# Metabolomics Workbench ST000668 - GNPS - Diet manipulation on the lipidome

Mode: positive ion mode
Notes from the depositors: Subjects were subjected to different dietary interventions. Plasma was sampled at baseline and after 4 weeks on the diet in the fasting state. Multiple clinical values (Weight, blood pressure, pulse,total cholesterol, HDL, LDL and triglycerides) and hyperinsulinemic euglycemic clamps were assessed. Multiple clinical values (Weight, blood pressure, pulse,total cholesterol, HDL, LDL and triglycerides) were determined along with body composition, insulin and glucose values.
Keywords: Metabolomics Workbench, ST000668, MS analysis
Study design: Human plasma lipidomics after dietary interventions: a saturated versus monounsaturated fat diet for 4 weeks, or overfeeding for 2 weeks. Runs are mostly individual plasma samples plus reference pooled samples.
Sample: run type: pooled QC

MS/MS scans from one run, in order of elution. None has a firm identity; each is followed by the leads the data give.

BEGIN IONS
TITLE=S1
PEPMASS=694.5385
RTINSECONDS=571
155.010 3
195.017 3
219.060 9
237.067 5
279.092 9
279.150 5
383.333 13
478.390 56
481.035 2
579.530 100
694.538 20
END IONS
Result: Ion formula probably C37H77NO8P+.

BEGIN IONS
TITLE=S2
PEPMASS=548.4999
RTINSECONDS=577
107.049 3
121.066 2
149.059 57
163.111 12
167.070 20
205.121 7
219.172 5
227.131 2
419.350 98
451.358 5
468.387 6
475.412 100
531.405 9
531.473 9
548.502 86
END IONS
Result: The ion is C35H66NO3+.

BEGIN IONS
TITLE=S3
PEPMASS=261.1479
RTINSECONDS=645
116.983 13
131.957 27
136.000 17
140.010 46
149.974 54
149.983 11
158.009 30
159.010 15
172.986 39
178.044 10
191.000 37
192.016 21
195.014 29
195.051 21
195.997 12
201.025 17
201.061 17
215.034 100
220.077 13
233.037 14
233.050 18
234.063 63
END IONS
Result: The ion is C16H21O3+. This ion alone may not settle the call. Some main peaks are unassigned, so the spectrum may be mixed.

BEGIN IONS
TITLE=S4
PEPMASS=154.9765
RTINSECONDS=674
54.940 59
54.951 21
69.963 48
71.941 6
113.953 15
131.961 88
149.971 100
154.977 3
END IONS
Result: Likely inorganic or metal-containing ion. Estimated probability 0.80.

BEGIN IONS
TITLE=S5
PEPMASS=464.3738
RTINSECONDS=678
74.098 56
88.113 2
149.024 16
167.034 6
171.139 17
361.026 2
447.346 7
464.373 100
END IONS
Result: Ion formula probably C28H50NO4+.

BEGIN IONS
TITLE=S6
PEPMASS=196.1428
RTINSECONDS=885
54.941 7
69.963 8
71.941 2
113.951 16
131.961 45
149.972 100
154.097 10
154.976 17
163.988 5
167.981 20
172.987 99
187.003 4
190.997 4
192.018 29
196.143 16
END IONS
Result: Mass differences fit C3H6 to 154.097. Small ions: 154.097 C7H12N3O+.

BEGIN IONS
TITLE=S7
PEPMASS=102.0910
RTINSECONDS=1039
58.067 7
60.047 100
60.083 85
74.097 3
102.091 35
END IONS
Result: Ion formula probably C5H12NO+.
